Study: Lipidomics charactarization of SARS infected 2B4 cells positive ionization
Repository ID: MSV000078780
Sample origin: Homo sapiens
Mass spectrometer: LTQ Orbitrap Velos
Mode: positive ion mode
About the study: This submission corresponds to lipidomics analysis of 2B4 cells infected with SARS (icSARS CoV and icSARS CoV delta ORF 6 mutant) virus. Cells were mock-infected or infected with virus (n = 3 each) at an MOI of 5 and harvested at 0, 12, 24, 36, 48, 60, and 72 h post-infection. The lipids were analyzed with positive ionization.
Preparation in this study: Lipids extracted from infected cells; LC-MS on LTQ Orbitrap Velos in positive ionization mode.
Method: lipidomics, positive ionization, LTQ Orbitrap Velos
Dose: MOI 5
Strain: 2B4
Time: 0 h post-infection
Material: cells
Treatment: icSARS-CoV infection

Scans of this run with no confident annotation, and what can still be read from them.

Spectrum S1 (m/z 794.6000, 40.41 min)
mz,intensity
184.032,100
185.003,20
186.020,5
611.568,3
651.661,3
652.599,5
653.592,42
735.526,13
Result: Tentative composition C46H85NO7P+. A better scan would help confirm this.

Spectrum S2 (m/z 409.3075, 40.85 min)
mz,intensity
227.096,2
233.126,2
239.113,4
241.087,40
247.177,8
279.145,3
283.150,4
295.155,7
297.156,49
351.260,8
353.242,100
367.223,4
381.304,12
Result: Tentative composition C28H41O2+. A better scan would help confirm this. Some main peaks are unassigned, so the spectrum may be mixed.

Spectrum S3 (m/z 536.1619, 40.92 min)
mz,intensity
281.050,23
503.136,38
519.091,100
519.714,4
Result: Likely siloxane background ion. A better scan would help confirm this.

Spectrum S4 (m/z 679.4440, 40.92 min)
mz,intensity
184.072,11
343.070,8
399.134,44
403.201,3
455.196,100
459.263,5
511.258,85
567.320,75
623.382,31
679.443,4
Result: Likely formula C42H63O5P ([M+H]+, ion C42H64O5P+). Class: Organic phosphoric acids and derivatives.
Fragment ions: 679.443: C42H64O5P+ precursor; 623.382: C38H56O5P+ (loss of C4H8); 567.320: C34H48O5P+ (loss of C8H16); 511.258: C30H40O5P+ (loss of C12H24); 459.263: C27H40O4P+; 455.196: C26H32O5P+; 399.134: C22H24O5P+; 343.070: C18H16O5P+

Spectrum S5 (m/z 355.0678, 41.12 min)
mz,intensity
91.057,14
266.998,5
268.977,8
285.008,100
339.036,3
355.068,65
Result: Likely siloxane background ion.

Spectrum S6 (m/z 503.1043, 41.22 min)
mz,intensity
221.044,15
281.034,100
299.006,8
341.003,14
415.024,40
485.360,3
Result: Likely siloxane background ion. A better scan would help confirm this.

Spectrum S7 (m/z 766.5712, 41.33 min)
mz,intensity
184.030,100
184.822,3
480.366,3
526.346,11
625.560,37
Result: Tentative composition C44H81NO7P+. Class: Glycerophospholipids.

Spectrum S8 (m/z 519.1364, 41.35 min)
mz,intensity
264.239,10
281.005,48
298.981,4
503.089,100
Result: Likely siloxane background ion. A better scan would help confirm this.

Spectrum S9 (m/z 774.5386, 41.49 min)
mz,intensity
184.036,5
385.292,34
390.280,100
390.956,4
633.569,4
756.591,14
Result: Composition C45H77NO7P+; not identified further. A better scan would help confirm this.

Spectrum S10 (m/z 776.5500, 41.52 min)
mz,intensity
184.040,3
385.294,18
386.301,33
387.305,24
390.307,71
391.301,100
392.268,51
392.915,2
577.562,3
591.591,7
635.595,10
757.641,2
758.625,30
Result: Tentative composition C45H77NO7P+. The selected precursor is its M+2 isotope peak.

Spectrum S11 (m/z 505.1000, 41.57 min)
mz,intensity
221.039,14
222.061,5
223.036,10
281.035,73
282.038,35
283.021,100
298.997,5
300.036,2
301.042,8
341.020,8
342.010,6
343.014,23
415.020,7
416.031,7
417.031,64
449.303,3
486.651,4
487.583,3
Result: Likely siloxane background ion. A better scan would help confirm this.

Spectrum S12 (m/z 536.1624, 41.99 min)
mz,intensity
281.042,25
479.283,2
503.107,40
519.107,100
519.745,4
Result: Likely siloxane background ion. A better scan would help confirm this.

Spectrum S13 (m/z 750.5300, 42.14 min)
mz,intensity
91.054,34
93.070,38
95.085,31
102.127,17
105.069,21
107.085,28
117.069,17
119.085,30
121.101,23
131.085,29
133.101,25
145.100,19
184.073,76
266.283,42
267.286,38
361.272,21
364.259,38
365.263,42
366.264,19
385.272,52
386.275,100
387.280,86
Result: Low-mass fragments fit 145.100 C11H13+, 133.101 C10H13+, 131.085 C10H11+, 121.101 C9H13+, 119.085 C9H11+, 117.069 C9H9+, 107.085 C8H11+, 105.069 C8H9+, 102.127 C6H16N+, 95.085 C7H11+, 93.070 C7H9+, 91.054 C7H7+. Possible markers: 91.054 (benzyl or tropylium).

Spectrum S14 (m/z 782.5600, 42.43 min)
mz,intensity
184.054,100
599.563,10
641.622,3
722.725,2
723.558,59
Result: Tentative composition C42H82NNaO8P+. A better scan would help confirm this.

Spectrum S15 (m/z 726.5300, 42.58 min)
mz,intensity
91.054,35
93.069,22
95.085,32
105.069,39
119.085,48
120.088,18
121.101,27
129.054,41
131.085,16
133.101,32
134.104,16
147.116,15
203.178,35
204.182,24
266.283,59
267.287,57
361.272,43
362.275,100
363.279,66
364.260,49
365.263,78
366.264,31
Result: Tentative composition C41H75NO7P+. The selected precursor is its M+2 isotope peak.

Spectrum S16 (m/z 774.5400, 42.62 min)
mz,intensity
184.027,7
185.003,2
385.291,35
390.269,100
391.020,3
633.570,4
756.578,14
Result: Tentative composition C45H77NO7P+. A better scan would help confirm this.

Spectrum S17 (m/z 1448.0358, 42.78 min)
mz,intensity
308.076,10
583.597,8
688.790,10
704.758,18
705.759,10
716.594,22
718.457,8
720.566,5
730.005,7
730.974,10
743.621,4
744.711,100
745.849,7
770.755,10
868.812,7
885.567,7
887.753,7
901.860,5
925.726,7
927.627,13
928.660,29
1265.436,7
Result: Composition C82H149N2O14P2+; not identified further. Another ion of the same compound would help confirm this. Some main peaks are unassigned, so the spectrum may be mixed.

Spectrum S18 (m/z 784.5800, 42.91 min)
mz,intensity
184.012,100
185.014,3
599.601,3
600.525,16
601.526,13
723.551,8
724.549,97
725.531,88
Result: Likely formula C44H82NO8P ([M+H]+, ion C44H83NO8P+). A better scan would help confirm this.
Fragment ions: 725.531: C41H76NO7P+•

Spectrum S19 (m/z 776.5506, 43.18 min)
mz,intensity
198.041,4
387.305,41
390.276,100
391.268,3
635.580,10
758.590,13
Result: Composition C45H79NO7P+; not identified further. Class: Glycerophospholipids. A better scan would help confirm this.

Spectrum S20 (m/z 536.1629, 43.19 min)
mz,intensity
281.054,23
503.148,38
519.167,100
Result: Likely siloxane background ion. A better scan would help confirm this.

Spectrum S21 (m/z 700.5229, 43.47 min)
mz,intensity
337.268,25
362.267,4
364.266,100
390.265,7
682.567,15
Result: Composition C39H75NO7P+; not identified further. A better scan would help confirm this.

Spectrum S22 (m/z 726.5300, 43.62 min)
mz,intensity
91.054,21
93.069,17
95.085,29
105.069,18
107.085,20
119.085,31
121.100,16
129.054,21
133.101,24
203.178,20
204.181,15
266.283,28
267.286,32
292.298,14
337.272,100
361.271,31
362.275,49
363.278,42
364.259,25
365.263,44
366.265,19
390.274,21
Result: Low-mass fragments fit 133.101 C10H13+, 121.100 C9H13+, 119.085 C9H11+, 107.085 C8H11+, 105.069 C8H9+, 95.085 C7H11+, 93.069 C7H9+, 91.054 C7H7+. Possible markers: 91.054 (benzyl or tropylium).
